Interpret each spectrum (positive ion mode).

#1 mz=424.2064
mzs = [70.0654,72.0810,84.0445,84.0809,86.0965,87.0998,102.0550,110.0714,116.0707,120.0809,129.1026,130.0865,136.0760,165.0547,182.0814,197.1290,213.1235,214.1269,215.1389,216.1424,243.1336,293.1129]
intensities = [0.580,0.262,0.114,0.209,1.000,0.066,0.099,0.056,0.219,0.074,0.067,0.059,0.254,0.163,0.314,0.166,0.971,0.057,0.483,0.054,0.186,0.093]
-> Tentatively Glu-Leu-Tyr, CC(C)CC(NC(=O)C(N)CCC(=O)O)C(=O)NC(Cc1ccc(O)cc1)C(=O)O or a related isomer (C20H29N3O7, [M+H]+). Class: Polypeptides. Estimated probability 0.52. Elutes at 2.2 min.
Possible structures for C20H29N3O7 [M+H]+ (probability): Glu-Leu-Tyr, CC(C)CC(NC(=O)C(N)CCC(=O)O)C(=O)NC(Cc1ccc(O)cc1)C(=O)O, p=7%; Leu-Glu-Tyr, CC(C)CC(N)C(=O)NC(CCC(=O)O)C(=O)NC(Cc1ccc(O)cc1)C(=O)O, p=5%; Glu-Ile-Tyr, CCC(C)C(NC(=O)C(N)CCC(=O)O)C(=O)NC(Cc1ccc(O)cc1)C(=O)O, p=4%; Ile-Glu-Tyr, CCC(C)C(N)C(=O)NC(CCC(=O)O)C(=O)NC(Cc1ccc(O)cc1)C(=O)O, p=3%; none of these, p=81%
Fragment ions: m/z 70.0654 C4H8N+; m/z 72.0810 C4H10N+; m/z 84.0445 C4H6NO+; m/z 84.0809 C5H10N+; m/z 86.0965 C5H12N+; m/z 102.0550 C4H8NO2+; m/z 110.0714 C5H8N3+; m/z 116.0707 C5H10NO2+; m/z 120.0809 C8H10N+; m/z 129.1026 C6H13N2O+; m/z 130.0865 C6H12NO2+; m/z 136.0760 C8H10NO+; m/z 165.0547 C9H9O3+; m/z 182.0814 C9H12NO3+; m/z 197.1290 C10H17N2O2+; m/z 213.1235 C10H17N2O3+; m/z 215.1389 C10H19N2O3+; m/z 243.1336 C11H19N2O4+ (C9H11NO3 lost); m/z 293.1129 C14H17N2O5+ (C6H13NO2 lost)

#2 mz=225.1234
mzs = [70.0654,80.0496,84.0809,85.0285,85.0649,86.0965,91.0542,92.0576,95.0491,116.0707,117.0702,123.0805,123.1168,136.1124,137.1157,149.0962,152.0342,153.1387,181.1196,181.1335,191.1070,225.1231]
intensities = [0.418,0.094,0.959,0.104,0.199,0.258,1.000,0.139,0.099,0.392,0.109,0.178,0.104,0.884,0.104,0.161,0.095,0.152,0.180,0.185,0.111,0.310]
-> Ion C11H17N2O3+, likely [M+H]+ of C11H16N2O3; structure open. Estimated probability 0.74. Elutes at 2.3 min.
Fragment ions: m/z 70.0654 C4H8N+ (C7H9NO3 lost); m/z 80.0496 C5H6N+ (C6H11NO3 lost); m/z 84.0809 C5H10N+ (C6H7NO3 lost); m/z 85.0285 C4H5O2+ (C7H12N2O lost); m/z 85.0649 C5H9O+ (C6H8N2O2 lost); m/z 86.0965 C5H12N+ (C6H5NO3 lost); m/z 91.0542 C7H7+ (C4H10N2O3 lost); m/z 95.0491 C6H7O+ (C5H10N2O2 lost); m/z 116.0707 C5H10NO2+ (C6H7NO lost); m/z 117.0702 C9H9+ (C2H8N2O3 lost); m/z 123.0805 C8H11O+ (C3H6N2O2 lost); m/z 123.1168 C9H15+ (C2H2N2O3 lost); m/z 136.1124 C9H14N+ (C2H3NO3 lost); m/z 149.0962 C10H13O+ (CH4N2O2 lost); m/z 152.0342 C7H6NO3+ (C4H11N lost); m/z 153.1387 C9H17N2+ (C2O3 lost); m/z 181.1335 C10H17N2O+ (CO2 lost); m/z 225.1231 C11H17N2O3+ precursor

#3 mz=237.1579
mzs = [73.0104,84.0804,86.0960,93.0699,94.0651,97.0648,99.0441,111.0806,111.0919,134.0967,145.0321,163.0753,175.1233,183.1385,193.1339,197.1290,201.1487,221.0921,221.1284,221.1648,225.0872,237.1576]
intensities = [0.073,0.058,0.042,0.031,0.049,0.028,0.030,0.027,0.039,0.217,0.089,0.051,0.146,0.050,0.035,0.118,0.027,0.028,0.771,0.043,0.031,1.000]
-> Ion formula probably C11H22N2NaO2+. This ion alone may not settle the call. Elutes at 2.3 min.

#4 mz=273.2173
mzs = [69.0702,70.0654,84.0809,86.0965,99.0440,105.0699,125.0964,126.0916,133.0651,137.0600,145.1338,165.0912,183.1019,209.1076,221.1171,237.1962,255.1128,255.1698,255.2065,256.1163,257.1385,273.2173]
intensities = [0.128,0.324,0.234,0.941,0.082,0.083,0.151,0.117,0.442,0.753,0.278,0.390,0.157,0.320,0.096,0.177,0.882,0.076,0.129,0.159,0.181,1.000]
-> Ion C14H29N2O3+, likely [M+H]+ of C14H28N2O3; structure open. Class: Fatty Acyls. This scan alone may not settle the call. Estimated probability 0.90. Elutes at 2.4 min.
Possible structures for C14H28N2O3 [M+H]+ (probability): NCCCCCNC(=O)CCCCCCCC(=O)O (in silico), p=18%; none of these, p=82%
Fragment ions: m/z 69.0702 C5H9+; m/z 70.0654 C4H8N+; m/z 84.0809 C5H10N+ (C9H19NO3 lost); m/z 86.0965 C5H12N+ (C9H17NO3 lost); m/z 99.0440 C5H7O2+ (C9H22N2O lost); m/z 105.0699 C8H9+ (C6H20N2O3 lost); m/z 125.0964 C8H13O+ (C6H16N2O2 lost); m/z 126.0916 C7H12NO+ (C7H17NO2 lost); m/z 133.0651 C9H9O+ (C5H20N2O2 lost); m/z 137.0600 C8H9O2+ (C6H20N2O lost); m/z 145.1338 C7H17N2O+ (C7H12O2 lost); m/z 237.1962 C14H25N2O+ (2 H2O lost); m/z 255.2065 C14H27N2O2+ (H2O lost); m/z 273.2173 C14H29N2O3+ precursor

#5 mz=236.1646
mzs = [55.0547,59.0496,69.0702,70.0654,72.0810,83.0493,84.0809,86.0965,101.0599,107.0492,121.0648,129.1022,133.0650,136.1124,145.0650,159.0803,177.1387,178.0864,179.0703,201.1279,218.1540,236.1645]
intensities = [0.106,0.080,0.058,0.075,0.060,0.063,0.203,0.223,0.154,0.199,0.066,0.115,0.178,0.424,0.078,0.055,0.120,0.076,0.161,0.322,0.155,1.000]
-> Tentatively 4-[2-amino-1-(1-hydroxycyclohexyl)ethyl]phenol, NCC(c1ccc(O)cc1)C1(O)CCCCC1 (C14H21NO2, [M+H]+). Estimated probability 0.54. Elutes at 2.4 min.
Possible structures for C14H21NO2 [M+H]+ (probability): 4-[2-amino-1-(1-hydroxycyclohexyl)ethyl]phenol, NCC(c1ccc(O)cc1)C1(O)CCCCC1, p=54%; 5-hydroxy-N-(4-propylphenyl)pentanamide, CCCc1ccc(NC(=O)CCCCO)cc1, p=33%; 5-hydroxy-N-(4-propan-2-ylphenyl)pentanamide, CC(C)c1ccc(NC(=O)CCCCO)cc1, p=4%; none of these, p=9%
Fragment ions: m/z 55.0547 C4H7+ (C10H15NO2 lost); m/z 59.0496 C3H7O+ (C11H15NO lost); m/z 69.0702 C5H9+ (C9H13NO2 lost); m/z 70.0654 C4H8N+ (C10H14O2 lost); m/z 72.0810 C4H10N+ (C10H12O2 lost); m/z 83.0493 C5H7O+ (C9H15NO lost); m/z 84.0809 C5H10N+ (C9H12O2 lost); m/z 86.0965 C5H12N+ (C9H10O2 lost); m/z 101.0599 C5H9O2+ (C9H13N lost); m/z 107.0492 C7H7O+ (C7H15NO lost); m/z 121.0648 C8H9O+ (C6H13NO lost); m/z 133.0650 C9H9O+ (C5H13NO lost); m/z 136.1124 C9H14N+ (C5H8O2 lost); m/z 159.0803 C11H11O+ (C3H11NO lost); m/z 178.0864 C10H12NO2+ (C4H10 lost); m/z 201.1279 C14H17O+ (H2O + NH3 lost); m/z 218.1540 C14H20NO+ (H2O lost); m/z 236.1645 C14H22NO2+ precursor

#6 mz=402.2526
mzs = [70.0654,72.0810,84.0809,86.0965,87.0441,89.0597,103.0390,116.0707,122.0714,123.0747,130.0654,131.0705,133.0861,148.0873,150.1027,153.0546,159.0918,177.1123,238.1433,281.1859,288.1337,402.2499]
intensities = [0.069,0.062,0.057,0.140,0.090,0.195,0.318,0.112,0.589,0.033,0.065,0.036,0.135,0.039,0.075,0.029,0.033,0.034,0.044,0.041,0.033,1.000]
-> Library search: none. Formula: undetermined. Low-mass fragments fit 159.0918 C10H11N2+, 150.1027 C8H12N3+, 148.0873 C8H10N3+, 133.0861 C6H13O3+, 131.0705 C6H11O3+, 130.0654 C9H8N+, 122.0714 C6H8N3+, 116.0707 C5H10NO2+, 103.0390 C4H7O3+, 89.0597 C4H9O2+, 87.0441 C4H7O2+, 86.0965 C5H12N+, 84.0809 C5H10N+, 72.0810 C4H10N+, 70.0654 C4H8N+. Elutes at 2.4 min.

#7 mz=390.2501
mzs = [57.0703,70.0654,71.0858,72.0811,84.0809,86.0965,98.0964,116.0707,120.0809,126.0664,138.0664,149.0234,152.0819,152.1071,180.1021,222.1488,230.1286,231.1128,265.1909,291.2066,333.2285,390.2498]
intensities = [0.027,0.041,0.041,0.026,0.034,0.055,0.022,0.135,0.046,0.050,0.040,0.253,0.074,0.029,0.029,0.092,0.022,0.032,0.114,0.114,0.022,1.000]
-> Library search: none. Ranked ion formulas (unconfirmed): C20H32N5O3+, score 0.54. If right, neutral C20H31N5O3, [M+H]+. If C20H32N5O3+: assigned ions: 333.2285 C18H29N4O2+, 291.2066 C17H27N2O2+, 265.1909 C15H25N2O2+, 231.1128 C13H15N2O2+, 230.1286 C13H16N3O+, 222.1488 C13H20NO2+, 180.1021 C10H14NO2+, 152.1071 C9H14NO+, 152.0819 C7H10N3O+, 149.0234 C8H5O3+, 138.0664 C6H8N3O+, 126.0664 C5H8N3O+, 120.0809 C8H10N+, 116.0707 C5H10NO2+, 98.0964 C6H12N+, 86.0965 C5H12N+, 84.0809 C5H10N+, 72.0811 C4H10N+, 71.0858 C5H11+, 70.0654 C4H8N+, 57.0703 C4H9+. Elutes at 2.4 min.

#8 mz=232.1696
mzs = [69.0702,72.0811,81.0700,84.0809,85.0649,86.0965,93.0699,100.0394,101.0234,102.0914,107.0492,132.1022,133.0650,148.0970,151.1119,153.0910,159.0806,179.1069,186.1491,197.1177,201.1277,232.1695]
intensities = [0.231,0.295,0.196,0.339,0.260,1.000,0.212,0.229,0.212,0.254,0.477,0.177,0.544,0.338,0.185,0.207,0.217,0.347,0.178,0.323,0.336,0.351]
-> Ion formula probably C15H22NO+. Estimated probability 0.84. Elutes at 2.4 min.
Possible structures (probability): Ciramadol, CN(C)C(c1cccc(O)c1)C1CCCCC1O as [M+H-H2O]+, p=9%; 4,10b-dimethyl-1,2,3,4a,5,6-hexahydrobenzo[f]quinolin-9-ol, CN1CCCC2(C)c3cc(O)ccc3CCC12 as [M+H]+, p=7%; Eptazocine, CN1CCC2(C)CC(Cc3ccc(O)cc32)C1 as [M+H]+, p=6%; none of these, p=78%
Fragment ions: m/z 69.0702 C5H9+ (C10H13NO lost); m/z 72.0811 C4H10N+ (C11H12O lost); m/z 81.0700 C6H9+ (C9H13NO lost); m/z 84.0809 C5H10N+ (C10H12O lost); m/z 85.0649 C5H9O+ (C10H13N lost); m/z 86.0965 C5H12N+ (C10H10O lost); m/z 93.0699 C7H9+ (C8H13NO lost); m/z 102.0914 C5H12NO+ (C10H10 lost); m/z 107.0492 C7H7O+ (C8H15N lost); m/z 133.0650 C9H9O+ (C6H13N lost); m/z 151.1119 C10H15O+ (C5H7N lost); m/z 159.0806 C11H11O+ (C4H11N lost); m/z 201.1277 C14H17O+ (CH5N lost); m/z 232.1695 C15H22NO+ precursor

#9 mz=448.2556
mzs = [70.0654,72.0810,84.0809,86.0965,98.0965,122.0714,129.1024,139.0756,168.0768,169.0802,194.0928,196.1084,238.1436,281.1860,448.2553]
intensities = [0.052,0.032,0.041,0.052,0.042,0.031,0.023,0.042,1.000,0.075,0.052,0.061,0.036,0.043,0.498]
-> Tentatively COc1nc(N2CCN(CCCCN3C(=O)CC4(CCCC4)C(O)C3=O)CC2)ncc1O or a related isomer (C22H33N5O5, [M+H]+). Class: Diazinanes. Estimated probability 0.50. Elutes at 2.5 min.
Possible structures for C22H33N5O5 [M+H]+ (probability): COc1nc(N2CCN(CCCCN3C(=O)CC4(CCCC4)C(O)C3=O)CC2)ncc1O, p=28%; COc1nc(N2CCN(CCCCN3C(=O)CC4(CCC(O)C4)CC3=O)CC2)ncc1O (in silico), p=6%; none of these, p=66%
Fragment ions: m/z 70.0654 C4H8N+; m/z 84.0809 C5H10N+; m/z 86.0965 C5H12N+; m/z 98.0965 C6H12N+; m/z 139.0756 C8H11O2+; m/z 168.0768 C7H10N3O2+; m/z 194.0928 C9H12N3O2+; m/z 196.1084 C9H14N3O2+; m/z 281.1860 C15H25N2O3+ (C7H9N3O2 lost); m/z 448.2553 C22H34N5O5+ precursor

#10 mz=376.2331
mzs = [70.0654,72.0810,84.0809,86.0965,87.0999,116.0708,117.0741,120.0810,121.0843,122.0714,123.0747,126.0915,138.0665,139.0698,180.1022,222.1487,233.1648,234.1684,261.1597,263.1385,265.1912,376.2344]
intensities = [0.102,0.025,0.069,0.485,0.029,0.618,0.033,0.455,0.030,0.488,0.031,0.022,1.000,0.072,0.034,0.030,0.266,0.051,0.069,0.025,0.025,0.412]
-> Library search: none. Formula: undetermined. Low-mass fragments fit 138.0665 C6H8N3O+, 122.0714 C6H8N3+, 120.0810 C8H10N+, 116.0708 C5H10NO2+, 86.0965 C5H12N+, 84.0809 C5H10N+, 70.0654 C4H8N+. Elutes at 2.7 min.

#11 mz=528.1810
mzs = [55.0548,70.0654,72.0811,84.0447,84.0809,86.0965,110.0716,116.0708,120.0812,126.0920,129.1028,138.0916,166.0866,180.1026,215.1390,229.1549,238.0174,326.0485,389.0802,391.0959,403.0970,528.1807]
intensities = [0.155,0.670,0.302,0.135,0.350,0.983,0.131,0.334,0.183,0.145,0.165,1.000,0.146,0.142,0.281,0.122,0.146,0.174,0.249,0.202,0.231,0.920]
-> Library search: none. Ranked ion formulas (unconfirmed): C26H30N3O7S+, score 0.14. Low-mass fragments fit 166.0866 C9H12NO2+, 138.0916 C8H12NO+, 129.1028 C6H13N2O+, 126.0920 C7H12NO+, 120.0812 C8H10N+, 116.0708 C5H10NO2+, 110.0716 C5H8N3+, 86.0965 C5H12N+, 84.0809 C5H10N+, 84.0447 C4H6NO+, 72.0811 C4H10N+, 70.0654 C4H8N+, 55.0548 C4H7+. Elutes at 2.8 min.

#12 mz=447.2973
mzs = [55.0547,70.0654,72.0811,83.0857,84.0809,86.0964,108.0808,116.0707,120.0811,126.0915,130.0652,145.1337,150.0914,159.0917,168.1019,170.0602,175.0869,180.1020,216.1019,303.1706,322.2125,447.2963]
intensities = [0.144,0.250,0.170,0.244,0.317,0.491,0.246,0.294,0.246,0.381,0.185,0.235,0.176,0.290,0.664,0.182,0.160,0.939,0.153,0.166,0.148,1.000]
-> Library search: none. Ranked ion formulas (unconfirmed): C24H39N4O4+, score 0.14. Low-mass fragments fit 159.0917 C10H11N2+, 150.0914 C9H12NO+, 145.1337 C7H17N2O+, 130.0652 C9H8N+, 126.0915 C7H12NO+, 120.0811 C8H10N+, 116.0707 C5H10NO2+, 108.0808 C7H10N+, 86.0964 C5H12N+, 84.0809 C5H10N+, 83.0857 C6H11+, 72.0811 C4H10N+, 70.0654 C4H8N+, 55.0547 C4H7+. Elutes at 3.0 min.

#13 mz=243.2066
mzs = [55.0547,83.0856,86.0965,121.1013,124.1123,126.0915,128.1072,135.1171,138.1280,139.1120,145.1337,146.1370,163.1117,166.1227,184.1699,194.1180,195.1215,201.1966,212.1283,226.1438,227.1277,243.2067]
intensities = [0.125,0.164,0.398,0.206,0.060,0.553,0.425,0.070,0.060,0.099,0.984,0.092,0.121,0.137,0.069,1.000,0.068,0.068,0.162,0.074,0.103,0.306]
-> Ion formula probably C13H27N2O2+. The call may need more than this one scan. Estimated probability 0.61. Elutes at 3.1 min.
Fragment ions: m/z 55.0547 C4H7+ (C9H20N2O2 lost); m/z 83.0856 C6H11+ (C7H16N2O2 lost); m/z 86.0965 C5H12N+ (C8H15NO2 lost); m/z 121.1013 C9H13+ (C4H14N2O2 lost); m/z 124.1123 C8H14N+ (C5H13NO2 lost); m/z 126.0915 C7H12NO+ (C6H15NO lost); m/z 128.1072 C7H14NO+ (C6H13NO lost); m/z 135.1171 C10H15+ (C3H12N2O2 lost); m/z 138.1280 C9H16N+ (C4H11NO2 lost); m/z 139.1120 C9H15O+ (C4H12N2O lost); m/z 145.1337 C7H17N2O+ (C6H10O lost); m/z 166.1227 C10H16NO+ (C3H11NO lost); m/z 184.1699 C11H22NO+ (C2H5NO lost); m/z 201.1966 C11H25N2O+ (C2H2O lost); m/z 243.2067 C13H27N2O2+ precursor

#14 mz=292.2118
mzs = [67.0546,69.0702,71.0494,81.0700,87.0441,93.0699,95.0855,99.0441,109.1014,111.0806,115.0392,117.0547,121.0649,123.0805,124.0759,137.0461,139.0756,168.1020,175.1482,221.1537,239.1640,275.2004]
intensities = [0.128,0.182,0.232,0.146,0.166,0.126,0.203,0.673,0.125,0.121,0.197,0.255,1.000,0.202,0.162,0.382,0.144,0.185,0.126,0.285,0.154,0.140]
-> Tentatively the lipid FA 14:1;O3 (C14H26O5, [M+NH4]+). Estimated probability 0.68. Elutes at 3.1 min.
Fragment ions: m/z 67.0546 C5H7+; m/z 69.0702 C5H9+; m/z 71.0494 C4H7O+; m/z 81.0700 C6H9+; m/z 87.0441 C4H7O2+; m/z 93.0699 C7H9+ (C7H21NO5 lost); m/z 95.0855 C7H11+ (C7H19NO5 lost); m/z 99.0441 C5H7O2+ (C9H23NO3 lost); m/z 109.1014 C8H13+ (C6H17NO5 lost); m/z 111.0806 C7H11O+ (C7H19NO4 lost); m/z 115.0392 C5H7O3+ (C9H23NO2 lost); m/z 117.0547 C5H9O3+ (C9H21NO2 lost); m/z 121.0649 C8H9O+ (C6H21NO4 lost); m/z 123.0805 C8H11O+ (C6H19NO4 lost); m/z 139.0756 C8H11O2+ (C6H19NO3 lost); m/z 175.1482 C13H19+ (CH11NO5 lost); m/z 221.1537 C14H21O2+ (H9NO3 lost); m/z 239.1640 C14H23O3+ (2 H2O + NH3 lost)

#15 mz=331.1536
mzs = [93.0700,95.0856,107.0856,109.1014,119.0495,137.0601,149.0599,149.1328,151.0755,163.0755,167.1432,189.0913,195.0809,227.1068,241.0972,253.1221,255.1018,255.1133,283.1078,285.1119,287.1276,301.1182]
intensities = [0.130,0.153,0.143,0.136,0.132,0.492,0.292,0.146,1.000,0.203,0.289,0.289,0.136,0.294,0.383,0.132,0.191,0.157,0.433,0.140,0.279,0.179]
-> Ion formula probably C19H23O5+. Estimated probability 0.80. Elutes at 3.3 min.
Fragment ions: m/z 93.0700 C7H9+; m/z 95.0856 C7H11+; m/z 107.0856 C8H11+; m/z 109.1014 C8H13+; m/z 119.0495 C8H7O+; m/z 137.0601 C8H9O2+ (C11H14O3 lost); m/z 149.0599 C9H9O2+ (C10H14O3 lost); m/z 149.1328 C11H17+ (C8H6O5 lost); m/z 151.0755 C9H11O2+ (C10H12O3 lost); m/z 163.0755 C10H11O2+ (C9H12O3 lost); m/z 167.1432 C11H19O+ (C8H4O4 lost); m/z 189.0913 C12H13O2+ (C7H10O3 lost); m/z 195.0809 C14H11O+ (C5H12O4 lost); m/z 227.1068 C15H15O2+ (C4H8O3 lost); m/z 253.1221 C17H17O2+ (C2H6O3 lost); m/z 255.1018 C16H15O3+ (C3H8O2 lost); m/z 287.1276 C17H19O4+ (C2H4O lost)

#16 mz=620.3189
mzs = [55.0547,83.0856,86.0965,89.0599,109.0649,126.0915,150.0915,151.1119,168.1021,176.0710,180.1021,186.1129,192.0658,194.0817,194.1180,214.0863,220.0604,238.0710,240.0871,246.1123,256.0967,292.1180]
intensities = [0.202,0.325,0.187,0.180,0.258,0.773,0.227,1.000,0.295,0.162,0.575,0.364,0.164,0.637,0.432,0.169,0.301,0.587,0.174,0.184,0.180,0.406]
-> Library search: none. Ranked ion formulas (unconfirmed): C29H51NO11P+, score 0.60. If right, neutral C29H50NO11P, [M+H]+. If C29H51NO11P+: assigned ions: 292.1180 C15H18NO5+, 256.0967 C15H14NO3+, 246.1123 C14H16NO3+, 240.0871 C11H14NO5+, 238.0710 C11H12NO5+, 220.0604 C11H10NO4+, 214.0863 C13H12NO2+, 194.1180 C11H16NO2+, 194.0817 C10H12NO3+, 192.0658 C10H10NO3+, 186.1129 C9H16NO3+, 180.1021 C10H14NO2+, 176.0710 C10H10NO2+, 168.1021 C9H14NO2+, 151.1119 C10H15O+, 150.0915 C9H12NO+, 126.0915 C7H12NO+, 109.0649 C7H9O+, 89.0599 C4H9O2+, 86.0965 C5H12N+, 83.0856 C6H11+, 55.0547 C4H7+. Elutes at 3.3 min.

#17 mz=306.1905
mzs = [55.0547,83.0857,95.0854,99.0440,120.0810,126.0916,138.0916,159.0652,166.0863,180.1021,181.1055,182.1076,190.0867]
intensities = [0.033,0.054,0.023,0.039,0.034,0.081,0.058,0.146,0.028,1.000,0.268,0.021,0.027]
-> Ion formula probably C14H28NO6+. This scan alone may not settle the call. Much of the strong signal is not assigned to this ion. Elutes at 3.3 min.

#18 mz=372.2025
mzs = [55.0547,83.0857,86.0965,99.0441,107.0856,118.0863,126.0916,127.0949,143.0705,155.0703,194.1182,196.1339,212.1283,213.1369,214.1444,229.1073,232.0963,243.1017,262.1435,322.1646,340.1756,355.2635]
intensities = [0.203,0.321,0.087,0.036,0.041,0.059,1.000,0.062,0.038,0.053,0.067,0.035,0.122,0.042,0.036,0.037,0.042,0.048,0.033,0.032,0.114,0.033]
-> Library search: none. Ranked ion formulas (unconfirmed): C18H30NO7+, score 0.38. Losses from the precursor: CH4O to 340.1756. Low-mass fragments fit 155.0703 C8H11O3+, 126.0916 C7H12NO+, 118.0863 C5H12NO2+, 86.0965 C5H12N+, 83.0857 C6H11+, 55.0547 C4H7+. Elutes at 3.4 min.

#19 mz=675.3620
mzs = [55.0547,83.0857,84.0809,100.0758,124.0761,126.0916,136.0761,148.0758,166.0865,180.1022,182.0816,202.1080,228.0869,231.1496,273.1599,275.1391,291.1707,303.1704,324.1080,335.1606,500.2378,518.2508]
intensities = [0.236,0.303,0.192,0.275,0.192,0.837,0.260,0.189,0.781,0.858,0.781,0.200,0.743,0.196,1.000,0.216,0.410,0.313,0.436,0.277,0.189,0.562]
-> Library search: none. Ranked ion formulas (unconfirmed): C37H52N2NaO8+, score 0.10. Low-mass fragments fit 166.0865 C9H12NO2+, 136.0761 C8H10NO+, 126.0916 C7H12NO+, 124.0761 C7H10NO+, 100.0758 C5H10NO+, 84.0809 C5H10N+, 83.0857 C6H11+, 55.0547 C4H7+. Elutes at 3.5 min.

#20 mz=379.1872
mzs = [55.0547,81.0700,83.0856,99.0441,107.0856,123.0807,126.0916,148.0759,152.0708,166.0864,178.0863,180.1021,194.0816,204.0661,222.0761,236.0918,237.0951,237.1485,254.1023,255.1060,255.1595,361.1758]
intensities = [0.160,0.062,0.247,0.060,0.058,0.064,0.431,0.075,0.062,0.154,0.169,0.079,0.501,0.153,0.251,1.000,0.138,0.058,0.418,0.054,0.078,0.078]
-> Ion formula probably C19H27N2O6+. Estimated probability 0.62. Elutes at 3.5 min.
Fragment ions: m/z 55.0547 C4H7+; m/z 81.0700 C6H9+; m/z 83.0856 C6H11+; m/z 99.0441 C5H7O2+; m/z 107.0856 C8H11+; m/z 123.0807 C8H11O+; m/z 126.0916 C7H12NO+; m/z 148.0759 C9H10NO+; m/z 152.0708 C8H10NO2+; m/z 166.0864 C9H12NO2+; m/z 178.0863 C10H12NO2+; m/z 180.1021 C10H14NO2+ (C9H13NO4 lost); m/z 194.0816 C10H12NO3+ (C9H15NO3 lost); m/z 204.0661 C11H10NO3+ (C8H17NO3 lost); m/z 222.0761 C11H12NO4+ (C8H15NO2 lost); m/z 236.0918 C12H14NO4+ (C7H13NO2 lost); m/z 237.1485 C14H21O3+ (C5H6N2O3 lost); m/z 254.1023 C12H16NO5+ (C7H11NO lost); m/z 255.1595 C14H23O4+ (C5H4N2O2 lost); m/z 361.1758 C19H25N2O5+ (H2O lost)

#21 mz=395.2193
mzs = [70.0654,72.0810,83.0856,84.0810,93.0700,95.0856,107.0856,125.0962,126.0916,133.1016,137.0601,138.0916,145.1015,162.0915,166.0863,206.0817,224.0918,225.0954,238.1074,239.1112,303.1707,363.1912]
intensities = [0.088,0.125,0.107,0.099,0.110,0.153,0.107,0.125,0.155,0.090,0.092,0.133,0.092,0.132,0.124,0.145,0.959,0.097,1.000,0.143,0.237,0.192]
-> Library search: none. Formula: undetermined. Low-mass fragments fit 145.1015 C11H13+, 138.0916 C8H12NO+, 137.0601 C8H9O2+, 133.1016 C10H13+, 126.0916 C7H12NO+, 125.0962 C8H13O+, 107.0856 C8H11+, 95.0856 C7H11+, 93.0700 C7H9+, 84.0810 C5H10N+, 83.0856 C6H11+, 72.0810 C4H10N+, 70.0654 C4H8N+. Elutes at 3.7 min.

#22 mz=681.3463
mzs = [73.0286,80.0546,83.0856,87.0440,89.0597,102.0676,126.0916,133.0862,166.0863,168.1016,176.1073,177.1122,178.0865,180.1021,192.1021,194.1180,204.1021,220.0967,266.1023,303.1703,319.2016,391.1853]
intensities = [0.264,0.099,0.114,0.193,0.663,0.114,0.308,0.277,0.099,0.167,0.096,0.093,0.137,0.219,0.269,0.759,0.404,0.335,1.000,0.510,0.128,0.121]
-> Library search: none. Formula: undetermined. Low-mass fragments fit 133.0862 C6H13O3+, 126.0916 C7H12NO+, 89.0597 C4H9O2+, 87.0440 C4H7O2+, 83.0856 C6H11+, 73.0286 C3H5O2+. Elutes at 3.8 min.

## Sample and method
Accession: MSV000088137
